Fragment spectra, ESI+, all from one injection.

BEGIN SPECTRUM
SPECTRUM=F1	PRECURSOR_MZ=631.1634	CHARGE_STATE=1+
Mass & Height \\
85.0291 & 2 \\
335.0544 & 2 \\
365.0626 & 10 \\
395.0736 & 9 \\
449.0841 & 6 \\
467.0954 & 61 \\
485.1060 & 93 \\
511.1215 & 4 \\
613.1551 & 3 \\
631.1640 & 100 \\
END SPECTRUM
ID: Tentatively COc1cc(-c2cc(=O)c3c(O)c(C4OC(CO)C(O)C(O)C4OC4OC(C)C(O)C(O)C4O)c(O)cc3o2)ccc1O or a related isomer (C28H32O15, [M+Na]+). Likely class: Flavonoids. Observed at 4.3 min.
Ranked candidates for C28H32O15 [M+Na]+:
COc1cc(-c2cc(=O)c3c(O)c(C4OC(CO)C(O)C(O)C4OC4OC(C)C(O)C(O)C4O)c(O)cc3o2)ccc1O: 0.10
other: 0.90
Peak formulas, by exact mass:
365.0626 C18H14NaO7+
395.0736 C19H16NaO8+
449.0841 C22H18NaO9+
467.0954 C22H20NaO10+
485.1060 C22H22NaO11+
631.1640 C28H32NaO15+ precursor

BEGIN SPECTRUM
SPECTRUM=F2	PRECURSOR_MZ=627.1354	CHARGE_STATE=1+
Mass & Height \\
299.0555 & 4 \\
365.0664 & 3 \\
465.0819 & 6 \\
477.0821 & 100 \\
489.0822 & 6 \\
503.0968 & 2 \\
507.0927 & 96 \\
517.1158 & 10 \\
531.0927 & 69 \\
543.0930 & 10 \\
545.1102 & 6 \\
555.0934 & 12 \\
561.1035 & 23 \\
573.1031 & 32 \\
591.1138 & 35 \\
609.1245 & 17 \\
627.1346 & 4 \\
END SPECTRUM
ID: C30H27O15+; most likely C30H26O15 as [M+H]+. No structure assigned. Observed at 4.8 min.
Peak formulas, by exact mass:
465.0819 C24H17O10+
477.0821 C25H17O10+
489.0822 C26H17O10+
507.0927 C26H19O11+
517.1158 C28H21O10+
531.0927 C28H19O11+
543.0930 C29H19O11+
545.1102 C29H21O11+
555.0934 C30H19O11+
561.1035 C29H21O12+
573.1031 C30H21O12+
591.1138 C30H23O13+
609.1245 C30H25O14+
627.1346 C30H27O15+ precursor

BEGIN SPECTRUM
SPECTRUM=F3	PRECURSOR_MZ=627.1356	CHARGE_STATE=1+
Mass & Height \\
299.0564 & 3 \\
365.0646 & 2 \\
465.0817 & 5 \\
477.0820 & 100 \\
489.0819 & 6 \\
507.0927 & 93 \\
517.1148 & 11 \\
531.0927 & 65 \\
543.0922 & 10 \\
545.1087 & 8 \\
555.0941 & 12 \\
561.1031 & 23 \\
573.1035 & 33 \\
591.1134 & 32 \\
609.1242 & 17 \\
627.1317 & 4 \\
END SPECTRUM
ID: C30H27O15+; most likely C30H26O15 as [M+H]+. No structure assigned. Observed at 4.8 min.
Peak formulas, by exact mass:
465.0817 C24H17O10+
477.0820 C25H17O10+
489.0819 C26H17O10+
507.0927 C26H19O11+
517.1148 C28H21O10+
531.0927 C28H19O11+
543.0922 C29H19O11+
545.1087 C29H21O11+
555.0941 C30H19O11+
561.1031 C29H21O12+
573.1035 C30H21O12+
591.1134 C30H23O13+
609.1242 C30H25O14+
627.1317 C30H27O15+ precursor

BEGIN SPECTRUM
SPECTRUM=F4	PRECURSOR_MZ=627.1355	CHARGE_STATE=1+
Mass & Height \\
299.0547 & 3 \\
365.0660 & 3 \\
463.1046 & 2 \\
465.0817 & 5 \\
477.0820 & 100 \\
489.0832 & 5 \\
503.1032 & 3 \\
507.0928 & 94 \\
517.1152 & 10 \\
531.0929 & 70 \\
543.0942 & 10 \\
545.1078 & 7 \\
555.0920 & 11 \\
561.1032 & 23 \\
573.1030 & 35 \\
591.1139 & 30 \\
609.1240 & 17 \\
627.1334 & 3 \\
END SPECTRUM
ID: C30H27O15+; most likely C30H26O15 as [M+H]+. No structure assigned. Observed at 4.7 min.
Peak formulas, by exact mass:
465.0817 C24H17O10+
477.0820 C25H17O10+
489.0832 C26H17O10+
507.0928 C26H19O11+
517.1152 C28H21O10+
531.0929 C28H19O11+
543.0942 C29H19O11+
545.1078 C29H21O11+
555.0920 C30H19O11+
561.1032 C29H21O12+
573.1030 C30H21O12+
591.1139 C30H23O13+
609.1240 C30H25O14+
627.1334 C30H27O15+ precursor

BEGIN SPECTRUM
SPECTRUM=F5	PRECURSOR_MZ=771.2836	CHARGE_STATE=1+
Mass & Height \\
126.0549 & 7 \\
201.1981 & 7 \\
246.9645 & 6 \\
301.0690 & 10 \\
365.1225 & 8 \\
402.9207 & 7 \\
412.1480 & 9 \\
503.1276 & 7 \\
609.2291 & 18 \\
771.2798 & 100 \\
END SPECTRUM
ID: C37H48NaO16+; most likely C37H48O16 as [M+Na]+. No structure assigned. A better scan would help confirm this. Observed at 4.7 min.
Ranked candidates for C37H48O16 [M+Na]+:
COc1cc(C(O)C(CO)Oc2c(OC)cc(C3Oc4c(OC)cc(CCCO)cc4C3CO)cc2OC)ccc1OC1OC(CO)C(O)C(O)C1O (in silico): 0.11
COc1cc(CC2COC(c3cc(OC)c(OC(CO)C(O)c4ccc(OC5OC(CO)C(O)C(O)C5O)c(OC)c4)c(OC)c3)C2CO)ccc1O (in silico): 0.06
other: 0.83
Peak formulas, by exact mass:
301.0690 C14H14NaO6+
609.2291 C31H38NaO11+
771.2798 C37H48NaO16+ precursor

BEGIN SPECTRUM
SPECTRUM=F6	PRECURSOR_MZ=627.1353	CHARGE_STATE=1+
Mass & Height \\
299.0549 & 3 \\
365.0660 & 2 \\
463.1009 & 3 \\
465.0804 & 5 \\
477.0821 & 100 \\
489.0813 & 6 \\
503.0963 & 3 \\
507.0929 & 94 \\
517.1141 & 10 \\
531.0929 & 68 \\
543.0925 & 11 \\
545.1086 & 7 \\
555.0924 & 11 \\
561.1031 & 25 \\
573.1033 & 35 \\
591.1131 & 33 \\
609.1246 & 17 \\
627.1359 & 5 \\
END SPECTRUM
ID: C30H27O15+; most likely C30H26O15 as [M+H]+. No structure assigned. Observed at 4.8 min.
Peak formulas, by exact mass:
465.0804 C24H17O10+
477.0821 C25H17O10+
489.0813 C26H17O10+
507.0929 C26H19O11+
517.1141 C28H21O10+
531.0929 C28H19O11+
543.0925 C29H19O11+
545.1086 C29H21O11+
555.0924 C30H19O11+
561.1031 C29H21O12+
573.1033 C30H21O12+
591.1131 C30H23O13+
609.1246 C30H25O14+
627.1359 C30H27O15+ precursor

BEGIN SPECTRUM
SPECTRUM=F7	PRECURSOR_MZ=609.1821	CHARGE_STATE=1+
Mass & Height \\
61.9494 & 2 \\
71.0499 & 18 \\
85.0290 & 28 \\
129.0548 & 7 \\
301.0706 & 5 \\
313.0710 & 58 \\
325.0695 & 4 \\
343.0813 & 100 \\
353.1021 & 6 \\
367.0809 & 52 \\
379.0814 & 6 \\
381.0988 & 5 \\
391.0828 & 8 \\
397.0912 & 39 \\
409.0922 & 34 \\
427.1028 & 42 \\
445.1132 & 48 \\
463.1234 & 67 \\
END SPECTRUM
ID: Tentatively COc1cc(-c2cc(=O)c3c(O)c(C4OC(CO)C(O)C(O)C4OC4OC(C)C(O)C(O)C4O)c(O)cc3o2)ccc1O or a related isomer (C28H32O15, [M+H]+). Likely class: Flavonoids. Observed at 4.4 min.
Ranked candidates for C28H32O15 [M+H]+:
COc1cc(-c2cc(=O)c3c(O)c(C4OC(CO)C(O)C(O)C4OC4OC(C)C(O)C(O)C4O)c(O)cc3o2)ccc1O: 0.08
COc1ccc(-c2cc(=O)c3c(O)c(C4OC(CO)C(O)C(O)C4OC4OC(C)C(O)C(O)C4O)c(O)cc3o2)cc1O (in silico): 0.05
COc1cc2oc(-c3ccc(O)c(O)c3)cc(=O)c2c(O)c1C1OC(CO)C(O)C(O)C1OC1OC(C)C(O)C(O)C1O: 0.03
other: 0.84
Peak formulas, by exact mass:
71.0499 C4H7O+
85.0290 C4H5O2+
129.0548 C6H9O3+
301.0706 C16H13O6+
313.0710 C17H13O6+
325.0695 C18H13O6+
343.0813 C18H15O7+
353.1021 C20H17O6+
367.0809 C20H15O7+
381.0988 C21H17O7+
397.0912 C21H17O8+
427.1028 C22H19O9+
445.1132 C22H21O10+
463.1234 C22H23O11+

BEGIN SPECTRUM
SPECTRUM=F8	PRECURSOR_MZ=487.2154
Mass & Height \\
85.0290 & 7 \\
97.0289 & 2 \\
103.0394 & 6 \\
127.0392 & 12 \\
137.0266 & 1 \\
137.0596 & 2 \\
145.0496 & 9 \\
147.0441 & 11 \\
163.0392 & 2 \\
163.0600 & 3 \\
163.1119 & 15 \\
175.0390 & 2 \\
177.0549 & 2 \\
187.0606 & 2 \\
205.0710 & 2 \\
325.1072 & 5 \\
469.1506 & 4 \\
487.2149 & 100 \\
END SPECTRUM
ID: C21H36NaO11+; most likely C21H36O11 as [M+Na]+. No structure assigned. Another ion of the same compound would help confirm this. Observed at 4.3 min.
Peak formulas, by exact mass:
85.0290 C4H5O2+
97.0289 C5H5O2+
103.0394 C4H7O3+
127.0392 C6H7O3+
137.0596 C8H9O2+
145.0496 C6H9O4+
147.0441 C9H7O2+
163.0392 C9H7O3+
163.0600 C6H11O5+
163.1119 C11H15O+
175.0390 C10H7O3+
177.0549 C10H9O3+
187.0606 C8H11O5+
205.0710 C8H13O6+
487.2149 C21H36NaO11+ precursor

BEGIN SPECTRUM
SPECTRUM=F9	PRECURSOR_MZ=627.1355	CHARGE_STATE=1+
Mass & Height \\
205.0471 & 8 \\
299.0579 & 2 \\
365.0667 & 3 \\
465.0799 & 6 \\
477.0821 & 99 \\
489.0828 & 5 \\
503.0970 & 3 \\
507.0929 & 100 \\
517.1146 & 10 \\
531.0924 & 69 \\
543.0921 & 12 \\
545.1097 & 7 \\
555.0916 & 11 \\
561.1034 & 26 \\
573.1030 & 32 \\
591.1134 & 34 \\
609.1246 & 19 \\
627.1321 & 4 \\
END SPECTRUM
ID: C30H27O15+; most likely C30H26O15 as [M+H]+. No structure assigned. Observed at 4.8 min.
Peak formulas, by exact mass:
465.0799 C24H17O10+
477.0821 C25H17O10+
489.0828 C26H17O10+
507.0929 C26H19O11+
517.1146 C28H21O10+
531.0924 C28H19O11+
543.0921 C29H19O11+
545.1097 C29H21O11+
555.0916 C30H19O11+
561.1034 C29H21O12+
573.1030 C30H21O12+
591.1134 C30H23O13+
609.1246 C30H25O14+
627.1321 C30H27O15+ precursor

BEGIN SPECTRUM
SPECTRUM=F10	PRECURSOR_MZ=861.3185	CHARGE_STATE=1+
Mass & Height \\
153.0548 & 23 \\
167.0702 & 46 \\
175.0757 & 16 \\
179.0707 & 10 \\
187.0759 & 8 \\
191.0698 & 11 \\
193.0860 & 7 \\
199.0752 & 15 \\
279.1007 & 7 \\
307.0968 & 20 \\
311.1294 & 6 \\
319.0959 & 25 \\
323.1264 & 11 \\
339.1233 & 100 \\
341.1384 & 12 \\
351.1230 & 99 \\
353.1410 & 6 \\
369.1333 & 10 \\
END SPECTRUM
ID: Best ion formula, uncertain: C41H50N4NaO15+. Another ion of the same compound would help confirm this. Observed at 4.5 min.
Peak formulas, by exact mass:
153.0548 C8H9O3+
167.0702 C9H11O3+
175.0757 C11H11O2+
179.0707 C10H11O3+
187.0759 C12H11O2+
191.0698 C11H11O3+
193.0860 C11H13O3+
199.0752 C13H11O2+

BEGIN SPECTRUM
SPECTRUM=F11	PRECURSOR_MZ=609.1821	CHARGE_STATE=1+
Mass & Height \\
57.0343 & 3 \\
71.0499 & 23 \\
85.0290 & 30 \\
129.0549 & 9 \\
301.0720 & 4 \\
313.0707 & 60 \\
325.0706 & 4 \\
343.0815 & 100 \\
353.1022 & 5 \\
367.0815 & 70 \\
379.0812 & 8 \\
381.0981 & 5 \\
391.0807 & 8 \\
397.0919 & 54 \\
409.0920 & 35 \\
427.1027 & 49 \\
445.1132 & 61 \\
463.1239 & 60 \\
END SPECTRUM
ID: Tentatively COc1cc(-c2cc(=O)c3c(O)c(C4OC(CO)C(O)C(O)C4OC4OC(C)C(O)C(O)C4O)c(O)cc3o2)ccc1O or a related isomer (C28H32O15, [M+H]+). Observed at 4.3 min.
Ranked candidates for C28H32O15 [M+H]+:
COc1cc(-c2cc(=O)c3c(O)c(C4OC(CO)C(O)C(O)C4OC4OC(C)C(O)C(O)C4O)c(O)cc3o2)ccc1O: 0.08
COc1ccc(-c2cc(=O)c3c(O)c(C4OC(CO)C(O)C(O)C4OC4OC(C)C(O)C(O)C4O)c(O)cc3o2)cc1O (in silico): 0.05
COc1cc2oc(-c3ccc(O)c(O)c3)cc(=O)c2c(O)c1C1OC(CO)C(O)C(O)C1OC1OC(C)C(O)C(O)C1O: 0.03
other: 0.84
Peak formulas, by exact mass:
71.0499 C4H7O+
85.0290 C4H5O2+
129.0549 C6H9O3+
301.0720 C16H13O6+
313.0707 C17H13O6+
343.0815 C18H15O7+
353.1022 C20H17O6+
367.0815 C20H15O7+
381.0981 C21H17O7+
397.0919 C21H17O8+
427.1027 C22H19O9+
445.1132 C22H21O10+
463.1239 C22H23O11+

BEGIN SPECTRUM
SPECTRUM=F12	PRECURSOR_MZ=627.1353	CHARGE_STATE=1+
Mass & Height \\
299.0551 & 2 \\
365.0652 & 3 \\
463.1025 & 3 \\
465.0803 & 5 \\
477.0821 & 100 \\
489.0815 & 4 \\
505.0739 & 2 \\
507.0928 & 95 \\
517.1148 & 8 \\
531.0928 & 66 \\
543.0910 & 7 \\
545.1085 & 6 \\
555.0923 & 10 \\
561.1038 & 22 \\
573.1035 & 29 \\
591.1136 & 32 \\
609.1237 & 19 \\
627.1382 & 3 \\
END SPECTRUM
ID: C30H27O15+; most likely C30H26O15 as [M+H]+. No structure assigned. Observed at 4.9 min.
Peak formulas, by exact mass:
465.0803 C24H17O10+
477.0821 C25H17O10+
507.0928 C26H19O11+
517.1148 C28H21O10+
531.0928 C28H19O11+
543.0910 C29H19O11+
545.1085 C29H21O11+
555.0923 C30H19O11+
561.1038 C29H21O12+
573.1035 C30H21O12+
591.1136 C30H23O13+
609.1237 C30H25O14+
627.1382 C30H27O15+ precursor

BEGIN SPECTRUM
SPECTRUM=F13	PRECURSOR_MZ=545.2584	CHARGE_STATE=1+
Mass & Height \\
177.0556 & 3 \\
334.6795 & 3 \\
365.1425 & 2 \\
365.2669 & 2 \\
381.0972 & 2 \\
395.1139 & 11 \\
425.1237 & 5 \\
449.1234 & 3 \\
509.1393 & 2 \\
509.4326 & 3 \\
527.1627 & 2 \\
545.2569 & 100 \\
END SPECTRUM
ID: The ion is C26H41O12+. A better scan would help confirm this. Observed at 4.7 min.

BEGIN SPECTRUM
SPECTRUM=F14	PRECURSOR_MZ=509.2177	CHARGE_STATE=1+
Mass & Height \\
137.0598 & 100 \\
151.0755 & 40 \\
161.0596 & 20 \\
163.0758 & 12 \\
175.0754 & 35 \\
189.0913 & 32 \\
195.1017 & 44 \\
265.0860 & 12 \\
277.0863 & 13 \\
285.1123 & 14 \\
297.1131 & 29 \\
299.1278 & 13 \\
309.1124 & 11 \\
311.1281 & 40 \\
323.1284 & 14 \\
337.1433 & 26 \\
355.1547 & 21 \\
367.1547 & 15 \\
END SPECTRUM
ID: C29H33O8+; most likely C29H32O8 as [M+H]+. No structure assigned. Observed at 4.5 min.
Peak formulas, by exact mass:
137.0598 C8H9O2+
151.0755 C9H11O2+
161.0596 C10H9O2+
163.0758 C10H11O2+
175.0754 C11H11O2+
189.0913 C12H13O2+
195.1017 C11H15O3+
265.0860 C17H13O3+
277.0863 C18H13O3+
285.1123 C17H17O4+
297.1131 C18H17O4+
299.1278 C18H19O4+
309.1124 C19H17O4+
311.1281 C19H19O4+
323.1284 C20H19O4+
337.1433 C21H21O4+
355.1547 C21H23O5+
367.1547 C22H23O5+

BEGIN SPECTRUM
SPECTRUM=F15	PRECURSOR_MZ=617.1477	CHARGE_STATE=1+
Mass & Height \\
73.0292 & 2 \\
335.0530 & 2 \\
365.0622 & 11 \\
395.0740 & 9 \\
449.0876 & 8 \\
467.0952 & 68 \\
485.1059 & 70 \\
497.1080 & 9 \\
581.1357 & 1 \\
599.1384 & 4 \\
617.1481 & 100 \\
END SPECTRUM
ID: Tentatively 2''-O-arabinopyranosylisoscoparin, COc1cc(-c2cc(=O)c3c(O)c(C4OC(CO)C(O)C(O)C4OC4OCC(O)C(O)C4O)c(O)cc3o2)ccc1O or a related isomer (C27H30O15, [M+Na]+). Observed at 4.3 min.
Peak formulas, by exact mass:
365.0622 C18H14NaO7+
395.0740 C19H16NaO8+
449.0876 C24H17O9+
467.0952 C22H20NaO10+
485.1059 C22H22NaO11+
599.1384 C27H28NaO14+
617.1481 C27H30NaO15+ precursor

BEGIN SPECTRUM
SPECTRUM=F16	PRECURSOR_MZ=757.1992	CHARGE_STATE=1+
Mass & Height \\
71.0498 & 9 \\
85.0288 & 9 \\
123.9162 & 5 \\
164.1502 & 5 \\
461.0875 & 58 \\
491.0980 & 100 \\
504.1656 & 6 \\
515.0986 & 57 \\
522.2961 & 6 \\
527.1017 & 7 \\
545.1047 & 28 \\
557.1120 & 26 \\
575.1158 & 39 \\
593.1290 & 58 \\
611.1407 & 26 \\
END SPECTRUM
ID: Best ion formula, uncertain: C36H37O18+. A better scan would help confirm this. Observed at 4.8 min.
Peak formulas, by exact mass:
71.0498 C4H7O+
85.0288 C4H5O2+
461.0875 C25H17O9+
491.0980 C26H19O10+
515.0986 C28H19O10+
527.1017 C22H23O15+
557.1120 C23H25O16+
593.1290 C30H25O13+
611.1407 C30H27O14+

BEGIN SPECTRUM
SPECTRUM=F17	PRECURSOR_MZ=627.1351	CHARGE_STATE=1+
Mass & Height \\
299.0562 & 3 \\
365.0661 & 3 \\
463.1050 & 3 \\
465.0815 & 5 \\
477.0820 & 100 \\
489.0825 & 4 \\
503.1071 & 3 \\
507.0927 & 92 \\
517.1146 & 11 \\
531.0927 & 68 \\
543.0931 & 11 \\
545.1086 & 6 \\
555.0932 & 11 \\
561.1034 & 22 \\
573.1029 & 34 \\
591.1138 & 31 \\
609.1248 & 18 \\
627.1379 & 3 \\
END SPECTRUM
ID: C30H27O15+; most likely C30H26O15 as [M+H]+. No structure assigned. Observed at 4.7 min.
Peak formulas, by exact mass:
465.0815 C24H17O10+
477.0820 C25H17O10+
489.0825 C26H17O10+
507.0927 C26H19O11+
517.1146 C28H21O10+
531.0927 C28H19O11+
543.0931 C29H19O11+
545.1086 C29H21O11+
555.0932 C30H19O11+
561.1034 C29H21O12+
573.1029 C30H21O12+
591.1138 C30H23O13+
609.1248 C30H25O14+
627.1379 C30H27O15+ precursor

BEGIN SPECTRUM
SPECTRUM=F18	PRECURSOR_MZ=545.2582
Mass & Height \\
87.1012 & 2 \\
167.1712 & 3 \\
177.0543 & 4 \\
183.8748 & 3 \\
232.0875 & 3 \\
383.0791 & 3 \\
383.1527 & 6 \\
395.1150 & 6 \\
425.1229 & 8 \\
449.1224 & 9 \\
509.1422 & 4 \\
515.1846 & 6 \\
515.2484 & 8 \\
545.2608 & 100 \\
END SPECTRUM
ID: Best ion formula, uncertain: C26H41O12+. A better scan would help confirm this. Observed at 4.6 min.

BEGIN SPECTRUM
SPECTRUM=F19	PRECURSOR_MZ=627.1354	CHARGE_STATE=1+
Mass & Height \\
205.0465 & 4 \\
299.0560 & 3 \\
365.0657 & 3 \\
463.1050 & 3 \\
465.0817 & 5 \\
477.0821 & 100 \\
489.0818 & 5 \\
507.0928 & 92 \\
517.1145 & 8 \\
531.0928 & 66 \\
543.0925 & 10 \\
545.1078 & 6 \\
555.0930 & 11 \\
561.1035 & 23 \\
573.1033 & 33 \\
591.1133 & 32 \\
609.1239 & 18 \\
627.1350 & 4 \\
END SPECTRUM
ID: C30H27O15+; most likely C30H26O15 as [M+H]+. No structure assigned. Observed at 4.8 min.
Peak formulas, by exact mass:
465.0817 C24H17O10+
477.0821 C25H17O10+
489.0818 C26H17O10+
507.0928 C26H19O11+
517.1145 C28H21O10+
531.0928 C28H19O11+
543.0925 C29H19O11+
545.1078 C29H21O11+
555.0930 C30H19O11+
561.1035 C29H21O12+
573.1033 C30H21O12+
591.1133 C30H23O13+
609.1239 C30H25O14+
627.1350 C30H27O15+ precursor

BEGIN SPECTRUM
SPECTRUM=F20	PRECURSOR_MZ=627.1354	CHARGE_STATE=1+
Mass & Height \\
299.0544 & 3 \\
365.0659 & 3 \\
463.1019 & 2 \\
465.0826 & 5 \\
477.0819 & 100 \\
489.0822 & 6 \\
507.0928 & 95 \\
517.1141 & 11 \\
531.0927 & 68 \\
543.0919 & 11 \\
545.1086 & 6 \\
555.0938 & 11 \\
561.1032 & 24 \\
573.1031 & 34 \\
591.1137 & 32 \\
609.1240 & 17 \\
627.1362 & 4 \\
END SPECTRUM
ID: C30H27O15+; most likely C30H26O15 as [M+H]+. No structure assigned. Observed at 4.7 min.
Peak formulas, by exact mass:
465.0826 C24H17O10+
477.0819 C25H17O10+
489.0822 C26H17O10+
507.0928 C26H19O11+
517.1141 C28H21O10+
531.0927 C28H19O11+
543.0919 C29H19O11+
545.1086 C29H21O11+
555.0938 C30H19O11+
561.1032 C29H21O12+
573.1031 C30H21O12+
591.1137 C30H23O13+
609.1240 C30H25O14+
627.1362 C30H27O15+ precursor

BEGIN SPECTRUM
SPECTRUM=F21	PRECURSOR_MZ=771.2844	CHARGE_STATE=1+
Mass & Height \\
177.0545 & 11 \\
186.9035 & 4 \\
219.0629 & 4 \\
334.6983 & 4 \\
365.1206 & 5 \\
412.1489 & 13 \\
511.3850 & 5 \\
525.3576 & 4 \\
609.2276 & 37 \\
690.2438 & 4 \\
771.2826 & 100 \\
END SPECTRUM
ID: The ion is C37H48NaO16+. A better scan would help confirm this. Observed at 4.7 min.

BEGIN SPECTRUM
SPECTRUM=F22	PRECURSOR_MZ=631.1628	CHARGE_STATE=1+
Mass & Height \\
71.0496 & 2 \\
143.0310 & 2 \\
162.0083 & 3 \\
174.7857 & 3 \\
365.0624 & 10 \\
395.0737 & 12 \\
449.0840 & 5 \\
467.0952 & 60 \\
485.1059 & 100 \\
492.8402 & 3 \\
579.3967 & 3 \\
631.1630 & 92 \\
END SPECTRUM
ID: Tentatively COc1cc(-c2cc(=O)c3c(O)c(C4OC(CO)C(O)C(O)C4OC4OC(C)C(O)C(O)C4O)c(O)cc3o2)ccc1O or a related isomer (C28H32O15, [M+Na]+). Observed at 4.3 min.
Ranked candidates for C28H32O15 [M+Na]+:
COc1cc(-c2cc(=O)c3c(O)c(C4OC(CO)C(O)C(O)C4OC4OC(C)C(O)C(O)C4O)c(O)cc3o2)ccc1O: 0.10
other: 0.90
Peak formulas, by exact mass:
365.0624 C18H14NaO7+
395.0737 C19H16NaO8+
449.0840 C22H18NaO9+
467.0952 C22H20NaO10+
485.1059 C22H22NaO11+
631.1630 C28H32NaO15+ precursor

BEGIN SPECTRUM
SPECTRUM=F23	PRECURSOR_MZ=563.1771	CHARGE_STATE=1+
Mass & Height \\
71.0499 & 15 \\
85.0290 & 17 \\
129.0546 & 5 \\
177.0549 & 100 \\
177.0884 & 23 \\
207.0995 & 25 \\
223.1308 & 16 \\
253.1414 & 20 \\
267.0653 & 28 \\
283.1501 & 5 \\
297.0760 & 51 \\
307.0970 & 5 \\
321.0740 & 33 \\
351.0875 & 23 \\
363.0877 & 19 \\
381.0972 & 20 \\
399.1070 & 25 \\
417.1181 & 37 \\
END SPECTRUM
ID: C27H31O13+; most likely C27H30O13 as [M+H]+. No structure assigned. Observed at 4.9 min.
Ranked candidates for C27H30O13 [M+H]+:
CC1OC(OC2C(c3c(O)cc4oc(-c5ccccc5)cc(=O)c4c3O)OC(CO)C(O)C2O)C(O)C(O)C1O: 0.06
CC1OC(OC2C(c3c(O)ccc4c(=O)cc(-c5ccc(O)cc5)oc34)OC(CO)C(O)C2O)C(O)C(O)C1O: 0.06
other: 0.88
Peak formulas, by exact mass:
71.0499 C4H7O+
85.0290 C4H5O2+
129.0546 C6H9O3+
177.0549 C10H9O3+
267.0653 C16H11O4+
297.0760 C17H13O5+
307.0970 C19H15O4+
351.0875 C20H15O6+
381.0972 C21H17O7+
399.1070 C21H19O8+
417.1181 C21H21O9+

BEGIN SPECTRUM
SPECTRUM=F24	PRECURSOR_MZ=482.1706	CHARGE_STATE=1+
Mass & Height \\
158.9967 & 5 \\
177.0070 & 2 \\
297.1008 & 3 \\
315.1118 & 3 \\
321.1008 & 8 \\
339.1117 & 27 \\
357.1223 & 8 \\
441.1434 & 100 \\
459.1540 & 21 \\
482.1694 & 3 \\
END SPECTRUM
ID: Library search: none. Candidate ion formulas, none certain: C19H34NO9P2+ 0.10. Observed at 4.5 min.

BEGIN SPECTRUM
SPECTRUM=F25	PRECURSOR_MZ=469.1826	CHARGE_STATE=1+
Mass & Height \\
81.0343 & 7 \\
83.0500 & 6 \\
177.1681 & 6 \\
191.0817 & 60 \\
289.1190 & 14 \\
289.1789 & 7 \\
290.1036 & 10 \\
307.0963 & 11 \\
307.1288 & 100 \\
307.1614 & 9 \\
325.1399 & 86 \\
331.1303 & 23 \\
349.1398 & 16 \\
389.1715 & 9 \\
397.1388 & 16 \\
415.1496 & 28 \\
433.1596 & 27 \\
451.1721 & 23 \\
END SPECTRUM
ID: Best ion formula, uncertain: C21H29N2O10+. Observed at 4.4 min.
Peak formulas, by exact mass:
81.0343 C5H5O+
83.0500 C5H7O+
191.0817 C10H11N2O2+
289.1190 C15H17N2O4+
289.1789 C18H25O3+
290.1036 C15H16NO5+
307.0963 C19H15O4+
307.1288 C15H19N2O5+
325.1399 C15H21N2O6+
331.1303 C17H19N2O5+
349.1398 C17H21N2O6+
389.1715 C20H25N2O6+
397.1388 C21H21N2O6+
415.1496 C21H23N2O7+
433.1596 C21H25N2O8+
451.1721 C21H27N2O9+

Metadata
Organism or sample type: Phlox paniculata
Mass spectrometer: Orbitrap Fusion
Sample: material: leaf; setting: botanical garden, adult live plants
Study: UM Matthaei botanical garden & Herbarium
Keywords: Plant peptides
